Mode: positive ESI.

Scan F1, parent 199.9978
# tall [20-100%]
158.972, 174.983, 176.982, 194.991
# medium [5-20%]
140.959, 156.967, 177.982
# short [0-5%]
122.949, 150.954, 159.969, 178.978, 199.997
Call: Reads as inorganic or metal-containing ion. Confidence 0.80. RT 5.3 min.

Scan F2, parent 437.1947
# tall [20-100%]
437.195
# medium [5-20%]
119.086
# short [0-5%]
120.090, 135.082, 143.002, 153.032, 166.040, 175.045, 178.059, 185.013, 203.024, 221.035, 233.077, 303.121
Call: [M+Na]+ of C24H30O6; a weak lead is Dimethyldibenzylidene sorbitol, Cc1ccc(C2OC3COC(c4ccc(C)c(C)c4)OC3C(C(O)CO)O2)cc1C or something close to it. Confidence 0.55. RT 5.7 min.
Fragment ions: 119.086 C9H11+; 135.082 C9H11O+; 153.032 C9H6NaO+; 166.040 C10H7NaO+•; 303.121 C15H20NaO5+; 437.195 C24H30NaO6+ precursor
Structure candidates for C24H30O6 [M+Na]+, most likely first: 19% Dimethyldibenzylidene sorbitol, Cc1ccc(C2OC3COC(c4ccc(C)c(C)c4)OC3C(C(O)CO)O2)cc1C; 6% Cc1ccc(C2OCC(C3OC(c4ccc(C)c(C)c4)OC3C(O)CO)O2)cc1C; 5% Cc1ccc(C2OC3COC(c4ccc(C)cc4C)OC3C(C(O)CO)O2)c(C)c1; 5% Cc1cc(C)cc(C2OC3COC(c4cc(C)cc(C)c4)OC3C(C(O)CO)O2)c1; 5% CCc1ccc(C2OC3COC(c4ccc(CC)cc4)OC3C(C(O)CO)O2)cc1; 60% other

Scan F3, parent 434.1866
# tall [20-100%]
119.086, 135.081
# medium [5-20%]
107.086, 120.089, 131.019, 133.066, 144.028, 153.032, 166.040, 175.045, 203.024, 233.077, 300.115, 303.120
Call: Low-mass fragments fit 119.086 C9H11+, 107.086 C8H11+. Formula: undetermined. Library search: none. RT 5.7 min.

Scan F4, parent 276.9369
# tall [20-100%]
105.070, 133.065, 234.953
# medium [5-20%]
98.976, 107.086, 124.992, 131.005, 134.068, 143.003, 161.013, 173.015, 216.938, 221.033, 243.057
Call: Reads as inorganic or metal-containing ion. This scan alone may not settle the call. Confidence 0.78. RT 5.7 min.

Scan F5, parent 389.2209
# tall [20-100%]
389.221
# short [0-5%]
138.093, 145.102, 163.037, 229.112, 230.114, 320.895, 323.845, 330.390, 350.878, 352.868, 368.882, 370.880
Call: Best ion formula, uncertain: C21H25N8+. This scan alone may not settle the call. RT 5.4 min.

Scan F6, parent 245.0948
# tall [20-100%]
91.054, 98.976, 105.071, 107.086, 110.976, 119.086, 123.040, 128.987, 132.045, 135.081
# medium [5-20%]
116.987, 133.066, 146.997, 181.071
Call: Low-mass fragments fit 119.086 C9H11+, 107.086 C8H11+, 105.071 C8H9+, 91.054 C7H7+. Formula: undetermined. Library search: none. RT 5.7 min.

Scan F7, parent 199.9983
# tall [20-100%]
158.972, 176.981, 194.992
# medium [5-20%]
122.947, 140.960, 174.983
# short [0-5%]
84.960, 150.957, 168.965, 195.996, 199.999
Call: Reads as inorganic or metal-containing ion. Confidence 0.80. RT 5.9 min.

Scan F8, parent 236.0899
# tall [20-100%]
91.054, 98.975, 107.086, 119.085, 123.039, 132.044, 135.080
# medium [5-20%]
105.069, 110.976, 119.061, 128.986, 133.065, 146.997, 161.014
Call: Low-mass fragments fit 119.085 C9H11+, 119.061 C7H7N2+, 107.086 C8H11+, 91.054 C7H7+. Formula: undetermined. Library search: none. RT 5.7 min.

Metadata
Source: Mus musculus
Mass spectrometer: impact
Preparation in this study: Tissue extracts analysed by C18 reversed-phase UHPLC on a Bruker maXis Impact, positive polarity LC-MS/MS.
Sample metadata: method: C18 RP-UHPLC positive maXis Impact; material: cervix; treatment: Trichomonas colonization
